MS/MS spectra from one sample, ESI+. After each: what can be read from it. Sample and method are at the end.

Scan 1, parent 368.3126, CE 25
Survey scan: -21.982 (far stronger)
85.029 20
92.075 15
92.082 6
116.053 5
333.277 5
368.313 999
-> Ion formula C20H43NNaO3+; adduct and structure open. Another ion of the same compound would help confirm this. Eluted at 87 s.

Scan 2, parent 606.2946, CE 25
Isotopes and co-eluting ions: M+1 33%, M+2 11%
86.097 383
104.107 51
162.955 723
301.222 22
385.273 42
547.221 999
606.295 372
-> Probably LPC 22:6, C30H50NO7P, as [M+K]+. Another ion of the same compound would help confirm this. Eluted at 88 s.
Peak assignments: m/z 86.097 C5H12N+ | m/z 104.107 C5H14NO+ | m/z 162.955 C2H5KO4P+ | m/z 547.221 C27H41KO7P+ loss of C3H9N | m/z 606.295 C30H50KNO7P+ precursor

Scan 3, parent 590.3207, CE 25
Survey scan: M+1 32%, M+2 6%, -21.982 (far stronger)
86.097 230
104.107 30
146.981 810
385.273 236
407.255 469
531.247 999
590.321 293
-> Probably LPC 22:6, C30H50NO7P, as [M+Na]+. Eluted at 88 s.
Peak assignments: m/z 86.097 C5H12N+ | m/z 146.981 C2H5NaO4P+ | m/z 531.247 C27H41NaO7P+ loss of C3H9N | m/z 590.321 C30H50NNaO7P+ precursor

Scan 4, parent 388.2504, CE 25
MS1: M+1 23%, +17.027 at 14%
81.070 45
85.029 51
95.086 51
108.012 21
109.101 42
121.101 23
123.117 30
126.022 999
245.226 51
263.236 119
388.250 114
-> C20H38NO4S+; most likely C20H37NO4S as [M+H]+. No structure assigned. Likely class: Fatty Acyls. Eluted at 88 s.
Peak assignments: m/z 81.070 C6H9+ | m/z 85.029 C4H5O2+ | m/z 95.086 C7H11+ | m/z 109.101 C8H13+ | m/z 126.022 C2H8NO3S+ | m/z 245.226 C18H29+ | m/z 388.250 C20H38NO4S+ precursor

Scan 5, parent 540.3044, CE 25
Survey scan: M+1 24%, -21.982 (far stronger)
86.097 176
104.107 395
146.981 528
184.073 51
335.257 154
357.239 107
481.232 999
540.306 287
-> A weak lead: LPC 18:3, C26H48NO7P, [M+Na]+. Eluted at 88 s.
Peak assignments: m/z 86.097 C5H12N+ | m/z 104.107 C5H14NO+ | m/z 146.981 C2H5NaO4P+ | m/z 481.232 C23H39NaO7P+ loss of C3H9N | m/z 540.306 C26H48NNaO7P+ precursor

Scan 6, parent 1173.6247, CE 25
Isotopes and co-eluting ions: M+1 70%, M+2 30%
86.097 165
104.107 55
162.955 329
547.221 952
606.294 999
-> Tentative composition C60H100KN2O14P2+. Another ion of the same compound would help confirm this. Some main peaks are unassigned, so the spectrum may be mixed. Eluted at 89 s.

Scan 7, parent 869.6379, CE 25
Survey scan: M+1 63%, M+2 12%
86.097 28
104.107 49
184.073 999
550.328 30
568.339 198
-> A weak lead: PC 40:5;O, C48H86NO9P, [M+NH4]+. Eluted at 90 s.
Peak assignments: m/z 104.107 C5H14NO+ | m/z 184.073 C5H15NO4P+ | m/z 568.339 C30H51NO7P+

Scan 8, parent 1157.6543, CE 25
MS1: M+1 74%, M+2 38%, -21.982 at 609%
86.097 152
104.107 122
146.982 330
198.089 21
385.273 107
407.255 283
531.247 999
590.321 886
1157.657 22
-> Ion formula C60H100N2NaO14P2+; adduct and structure open. Some main peaks are unassigned, so the spectrum may be mixed. Eluted at 90 s.

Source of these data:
Instrument: Thermo Q Exactive Plus Orbitrap
Study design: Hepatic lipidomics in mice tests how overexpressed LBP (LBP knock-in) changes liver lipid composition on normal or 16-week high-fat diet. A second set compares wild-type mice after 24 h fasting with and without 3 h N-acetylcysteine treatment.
Method: positive mode, reversed phase C18
Run type: pooled QC
This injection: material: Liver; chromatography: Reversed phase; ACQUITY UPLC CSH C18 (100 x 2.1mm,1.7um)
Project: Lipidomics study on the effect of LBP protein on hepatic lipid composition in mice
